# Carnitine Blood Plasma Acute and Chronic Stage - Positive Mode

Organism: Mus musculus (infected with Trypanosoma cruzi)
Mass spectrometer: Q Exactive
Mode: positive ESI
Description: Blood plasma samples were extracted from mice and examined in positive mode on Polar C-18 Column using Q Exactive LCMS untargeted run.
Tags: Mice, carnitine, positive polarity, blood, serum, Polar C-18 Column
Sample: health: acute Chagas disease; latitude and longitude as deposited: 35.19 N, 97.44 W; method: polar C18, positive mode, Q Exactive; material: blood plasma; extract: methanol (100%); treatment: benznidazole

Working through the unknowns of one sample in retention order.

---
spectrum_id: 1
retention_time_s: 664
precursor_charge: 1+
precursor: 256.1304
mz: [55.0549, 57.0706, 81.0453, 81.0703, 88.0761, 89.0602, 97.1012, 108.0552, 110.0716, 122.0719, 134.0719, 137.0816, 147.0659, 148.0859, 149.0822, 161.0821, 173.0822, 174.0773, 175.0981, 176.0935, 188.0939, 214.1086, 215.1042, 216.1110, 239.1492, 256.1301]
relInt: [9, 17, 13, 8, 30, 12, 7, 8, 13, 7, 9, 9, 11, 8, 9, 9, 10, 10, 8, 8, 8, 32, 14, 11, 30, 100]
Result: Fragments with one fitting formula: 147.0659 C6H11O4+, 134.0719 C7H8N3+, 110.0716 C5H8N3+, 97.1012 C7H13+, 89.0602 C4H9O2+, 88.0761 C4H10NO+, 81.0703 C6H9+, 81.0453 C4H5N2+, 57.0706 C4H9+, 55.0549 C4H7+. No confident formula. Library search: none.

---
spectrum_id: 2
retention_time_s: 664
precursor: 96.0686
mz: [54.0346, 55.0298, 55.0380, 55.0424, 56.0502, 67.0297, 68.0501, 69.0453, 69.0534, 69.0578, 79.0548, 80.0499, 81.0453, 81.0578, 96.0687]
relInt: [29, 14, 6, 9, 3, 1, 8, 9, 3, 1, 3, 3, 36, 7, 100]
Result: Fragments with one fitting formula: 81.0453 C4H5N2+, 80.0499 C5H6N+, 69.0453 C3H5N2+, 68.0501 C4H6N+, 56.0502 C3H6N+, 55.0298 C2H3N2+, 54.0346 C3H4N+. No confident formula. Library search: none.

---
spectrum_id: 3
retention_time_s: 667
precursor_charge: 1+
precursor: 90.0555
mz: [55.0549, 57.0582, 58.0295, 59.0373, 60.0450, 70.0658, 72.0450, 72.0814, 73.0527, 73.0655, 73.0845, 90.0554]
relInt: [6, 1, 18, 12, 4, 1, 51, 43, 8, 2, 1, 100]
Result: Ion formula probably C3H8NO2+.
Possible structures for C3H7NO2 [M+H]+ (probability): Lactamide, CC(O)C(N)=O 0.12; not listed 0.88
Peak assignments: 90.0554 precursor; 72.0450 C3H6NO+; 60.0450 C2H6NO+; 58.0295 C2H4NO+

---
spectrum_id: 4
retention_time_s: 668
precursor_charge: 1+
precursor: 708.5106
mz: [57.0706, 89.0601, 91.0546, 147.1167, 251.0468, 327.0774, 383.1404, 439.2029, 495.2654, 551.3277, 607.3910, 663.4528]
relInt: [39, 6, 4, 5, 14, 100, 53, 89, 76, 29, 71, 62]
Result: Mass differences fit C2H7N to 663.4528. Fragments with one fitting formula: 147.1167 C11H15+, 89.0601 C4H9O2+, 57.0706 C4H9+. Candidate ion formulas, none certain: C46H66N3O3+, score 0.09. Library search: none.

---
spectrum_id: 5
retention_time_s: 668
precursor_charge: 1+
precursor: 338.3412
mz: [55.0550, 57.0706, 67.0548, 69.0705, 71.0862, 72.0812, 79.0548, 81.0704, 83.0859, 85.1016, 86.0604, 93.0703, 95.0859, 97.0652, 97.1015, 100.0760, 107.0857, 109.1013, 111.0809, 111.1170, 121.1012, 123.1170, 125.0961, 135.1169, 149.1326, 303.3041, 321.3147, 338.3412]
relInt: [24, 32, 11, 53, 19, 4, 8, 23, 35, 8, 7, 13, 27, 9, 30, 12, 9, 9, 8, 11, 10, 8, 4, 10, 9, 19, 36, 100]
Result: Likely formula C22H43NO ([M+H]+, ion C22H44NO+).
Peak assignments: 338.3412 precursor; 149.1326 C11H17+; 135.1169 C10H15+; 125.0961 C8H13O+; 123.1170 C9H15+; 121.1012 C9H13+; 111.1170 C8H15+; 111.0809 C7H11O+; 109.1013 C8H13+; 107.0857 C8H11+; 100.0760 C5H10NO+; 97.1015 C7H13+; 97.0652 C6H9O+; 95.0859 C7H11+; 93.0703 C7H9+; 86.0604 C4H8NO+; 85.1016 C6H13+; 83.0859 C6H11+; 81.0704 C6H9+; 79.0548 C6H7+; 72.0812 C4H10N+; 71.0862 C5H11+; 69.0705 C5H9+; 67.0548 C5H7+; 57.0706 C4H9+; 55.0550 C4H7+

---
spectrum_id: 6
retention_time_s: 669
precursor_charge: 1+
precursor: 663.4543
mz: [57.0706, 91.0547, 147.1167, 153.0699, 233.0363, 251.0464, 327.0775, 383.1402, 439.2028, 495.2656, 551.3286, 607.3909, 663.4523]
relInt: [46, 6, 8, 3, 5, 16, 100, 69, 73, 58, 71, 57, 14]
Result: Fragments with one fitting formula: 147.1167 C11H15+, 91.0547 C7H7+, 57.0706 C4H9+. No confident formula. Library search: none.

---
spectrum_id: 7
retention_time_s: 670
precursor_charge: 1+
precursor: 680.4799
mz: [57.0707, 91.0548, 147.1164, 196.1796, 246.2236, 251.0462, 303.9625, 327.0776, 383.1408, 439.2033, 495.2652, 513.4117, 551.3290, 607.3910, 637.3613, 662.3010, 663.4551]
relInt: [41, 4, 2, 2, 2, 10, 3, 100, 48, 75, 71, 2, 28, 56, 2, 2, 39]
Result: Ion formula probably C42H67NO4P+.
Peak assignments: 663.4551 C42H64O4P+; 607.3910 C38H56O4P+; 551.3290 C34H48O4P+; 495.2652 C30H40O4P+; 439.2033 C26H32O4P+; 383.1408 C22H24O4P+; 57.0707 C4H9+

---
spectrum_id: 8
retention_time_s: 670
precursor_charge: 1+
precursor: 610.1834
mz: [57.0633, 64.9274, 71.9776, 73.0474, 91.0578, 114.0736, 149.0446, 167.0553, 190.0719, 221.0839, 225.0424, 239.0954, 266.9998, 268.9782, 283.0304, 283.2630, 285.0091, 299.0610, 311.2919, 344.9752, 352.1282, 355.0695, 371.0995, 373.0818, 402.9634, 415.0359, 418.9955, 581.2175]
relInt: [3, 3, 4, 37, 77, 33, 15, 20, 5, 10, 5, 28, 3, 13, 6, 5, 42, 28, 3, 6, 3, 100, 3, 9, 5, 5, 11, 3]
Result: Likely siloxane background ion.

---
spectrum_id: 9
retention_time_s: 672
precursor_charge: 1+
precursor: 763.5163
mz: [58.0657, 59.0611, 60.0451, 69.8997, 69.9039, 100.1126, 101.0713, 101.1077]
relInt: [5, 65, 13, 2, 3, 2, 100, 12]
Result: Fragments with one fitting formula: 101.1077 C5H13N2+, 101.0713 C4H9N2O+, 60.0451 C2H6NO+, 59.0611 C2H7N2+, 58.0657 C3H8N+. No confident formula. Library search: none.

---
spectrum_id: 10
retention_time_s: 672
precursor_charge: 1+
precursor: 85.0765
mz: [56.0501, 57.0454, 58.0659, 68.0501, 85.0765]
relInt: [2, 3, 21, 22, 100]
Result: Likely formula C4H8N2 ([M+H]+, ion C4H9N2+).
Possible structures for C4H8N2 [M+H]+ (probability): 4-aminobutanenitrile, N#CCCCN 0.11; 2-methylpropane-1,3-diimine, CC(C=N)C=N 0.04; not listed 0.85
Peak assignments: 85.0765 precursor; 68.0501 C4H6N+; 58.0659 C3H8N+; 57.0454 C2H5N2+; 56.0501 C3H6N+

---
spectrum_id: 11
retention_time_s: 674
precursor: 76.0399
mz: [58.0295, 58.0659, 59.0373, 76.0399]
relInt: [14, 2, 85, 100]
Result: Ion formula probably C2H6NO2+.
Possible structures for C2H5NO2 [M+H]+ (probability): N,N-dihydroxyethenamine, C=CN(O)O 0.11; Glycine, NCC(=O)O 0.08; Nitroethane, CC[N+](=O)[O-] 0.06; 2-hydroxyacetamide, NC(=O)CO 0.05; Acetohydroxamic acid, CC(=O)NO 0.04; not listed 0.66
Peak assignments: 76.0399 precursor; 58.0295 C2H4NO+

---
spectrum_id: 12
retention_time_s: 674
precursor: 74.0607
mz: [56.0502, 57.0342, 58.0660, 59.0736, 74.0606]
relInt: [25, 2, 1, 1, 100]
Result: Ion formula C3H8NO+; adduct and structure open.
Possible structures for C3H7NO [M+H]+ (probability): N-Methylacetamide, CNC(C)=O 0.17; Acetone oxime, CC(C)=NO 0.07; 3-methylaziridin-2-ol, CC1NC1O 0.04; Oxazolidine, C1COCN1 0.03; not listed 0.69
Peak assignments: 74.0606 precursor; 57.0342 C3H5O+; 56.0502 C3H6N+

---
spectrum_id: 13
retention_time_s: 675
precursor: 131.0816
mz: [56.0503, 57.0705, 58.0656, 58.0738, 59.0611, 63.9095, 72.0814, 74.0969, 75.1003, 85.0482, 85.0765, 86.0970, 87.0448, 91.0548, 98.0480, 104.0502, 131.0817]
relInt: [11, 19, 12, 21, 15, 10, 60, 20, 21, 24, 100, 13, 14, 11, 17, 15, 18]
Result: Likely formula C5H10N2O2 ([M+H]+, ion C5H11N2O2+).
Peak assignments: 131.0817 precursor; 87.0448 C4H7O2+; 85.0765 C4H9N2+; 72.0814 C4H10N+; 59.0611 C2H7N2+; 58.0656 C3H8N+; 57.0705 C4H9+; 56.0503 C3H6N+

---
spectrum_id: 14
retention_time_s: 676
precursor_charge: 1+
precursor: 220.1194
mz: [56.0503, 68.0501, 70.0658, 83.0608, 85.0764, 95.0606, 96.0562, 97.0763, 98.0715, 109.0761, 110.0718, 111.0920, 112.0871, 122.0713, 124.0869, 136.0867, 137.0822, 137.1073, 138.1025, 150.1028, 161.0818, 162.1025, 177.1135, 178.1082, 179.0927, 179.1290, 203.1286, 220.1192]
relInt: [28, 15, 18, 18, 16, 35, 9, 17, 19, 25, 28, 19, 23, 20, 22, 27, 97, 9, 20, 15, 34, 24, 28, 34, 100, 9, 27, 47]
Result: Ion formula probably C10H14N5O+.
Peak assignments: 220.1192 precursor; 179.0927 C8H11N4O+; 162.1025 C9H12N3+; 161.0818 C8H9N4+; 150.1028 C8H12N3+; 138.1025 C7H12N3+; 137.1073 C8H13N2+; 137.0822 C6H9N4+; 136.0867 C7H10N3+; 124.0869 C6H10N3+; 122.0713 C6H8N3+; 112.0871 C5H10N3+; 111.0920 C6H11N2+; 110.0718 C5H8N3+; 109.0761 C6H9N2+; 98.0715 C4H8N3+; 97.0763 C5H9N2+; 96.0562 C4H6N3+; 95.0606 C5H7N2+; 85.0764 C4H9N2+; 83.0608 C4H7N2+; 70.0658 C4H8N+; 68.0501 C4H6N+; 56.0503 C3H6N+

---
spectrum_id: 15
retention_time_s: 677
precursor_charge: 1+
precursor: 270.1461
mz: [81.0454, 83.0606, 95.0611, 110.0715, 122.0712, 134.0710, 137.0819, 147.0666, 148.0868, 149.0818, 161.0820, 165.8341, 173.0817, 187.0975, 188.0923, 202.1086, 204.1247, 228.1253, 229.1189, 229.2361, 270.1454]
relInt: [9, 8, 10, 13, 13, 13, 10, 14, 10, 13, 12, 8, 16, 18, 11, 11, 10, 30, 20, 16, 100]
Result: Ion formula probably C13H16N7+. This scan alone may not settle the call.
Peak assignments: 270.1454 precursor; 228.1253 C12H14N5+; 204.1247 C10H14N5+; 202.1086 C10H12N5+; 187.0975 C10H11N4+; 173.0817 C9H9N4+; 161.0820 C8H9N4+; 149.0818 C7H9N4+; 148.0868 C8H10N3+; 147.0666 C7H7N4+; 137.0819 C6H9N4+; 134.0710 C7H8N3+; 122.0712 C6H8N3+; 110.0715 C5H8N3+; 95.0611 C5H7N2+; 83.0606 C4H7N2+; 81.0454 C4H5N2+

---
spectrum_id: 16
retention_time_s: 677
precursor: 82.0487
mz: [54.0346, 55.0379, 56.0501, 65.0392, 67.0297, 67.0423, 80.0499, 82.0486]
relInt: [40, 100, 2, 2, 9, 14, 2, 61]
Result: Mass differences fit HCN to 55.0379. No confident formula. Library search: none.

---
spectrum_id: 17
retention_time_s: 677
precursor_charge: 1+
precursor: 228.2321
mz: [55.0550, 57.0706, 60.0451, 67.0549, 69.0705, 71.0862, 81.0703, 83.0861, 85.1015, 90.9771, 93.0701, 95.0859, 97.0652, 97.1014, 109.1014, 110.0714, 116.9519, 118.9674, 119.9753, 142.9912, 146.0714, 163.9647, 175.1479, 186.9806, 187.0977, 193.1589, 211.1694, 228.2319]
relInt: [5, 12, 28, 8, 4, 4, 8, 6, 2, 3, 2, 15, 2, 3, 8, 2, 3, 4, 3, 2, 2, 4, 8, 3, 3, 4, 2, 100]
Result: Likely formula C14H29NO ([M+H]+, ion C14H30NO+).
Possible structures for C14H29NO [M+H]+ (probability): Tetradecanamide, CCCCCCCCCCCCCC(N)=O 0.15; N-dodecylacetamide, CCCCCCCCCCCCNC(C)=O 0.07; not listed 0.78
Peak assignments: 228.2319 precursor; 109.1014 C8H13+; 97.1014 C7H13+; 97.0652 C6H9O+; 95.0859 C7H11+; 93.0701 C7H9+; 85.1015 C6H13+; 83.0861 C6H11+; 81.0703 C6H9+; 71.0862 C5H11+; 69.0705 C5H9+; 67.0549 C5H7+; 60.0451 C2H6NO+; 57.0706 C4H9+; 55.0550 C4H7+

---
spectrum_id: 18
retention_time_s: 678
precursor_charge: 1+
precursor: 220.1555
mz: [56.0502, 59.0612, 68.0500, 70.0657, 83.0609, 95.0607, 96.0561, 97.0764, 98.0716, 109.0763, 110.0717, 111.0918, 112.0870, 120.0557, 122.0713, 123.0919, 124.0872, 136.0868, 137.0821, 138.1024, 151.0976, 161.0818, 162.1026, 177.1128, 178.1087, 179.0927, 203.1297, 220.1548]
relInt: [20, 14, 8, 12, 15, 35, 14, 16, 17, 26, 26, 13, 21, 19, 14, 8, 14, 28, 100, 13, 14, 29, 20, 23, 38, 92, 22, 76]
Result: Ion formula probably C11H18N5+.
Peak assignments: 220.1548 precursor; 203.1297 C11H15N4+; 178.1087 C8H12N5+; 162.1026 C9H12N3+; 161.0818 C8H9N4+; 151.0976 C7H11N4+; 138.1024 C7H12N3+; 137.0821 C6H9N4+; 136.0868 C7H10N3+; 124.0872 C6H10N3+; 123.0919 C7H11N2+; 122.0713 C6H8N3+; 120.0557 C6H6N3+; 112.0870 C5H10N3+; 111.0918 C6H11N2+; 110.0717 C5H8N3+; 109.0763 C6H9N2+; 98.0716 C4H8N3+; 97.0764 C5H9N2+; 96.0561 C4H6N3+; 95.0607 C5H7N2+; 83.0609 C4H7N2+; 70.0657 C4H8N+; 68.0500 C4H6N+; 59.0612 C2H7N2+; 56.0502 C3H6N+

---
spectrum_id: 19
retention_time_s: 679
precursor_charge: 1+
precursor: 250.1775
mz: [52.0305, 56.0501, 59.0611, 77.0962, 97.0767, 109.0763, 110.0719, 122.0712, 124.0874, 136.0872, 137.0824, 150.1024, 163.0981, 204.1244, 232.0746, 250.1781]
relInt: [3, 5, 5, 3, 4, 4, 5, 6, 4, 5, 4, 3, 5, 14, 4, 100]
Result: Fragments with one fitting formula: 163.0981 C8H11N4+, 137.0824 C6H9N4+, 59.0611 C2H7N2+, 56.0501 C3H6N+. No confident formula. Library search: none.
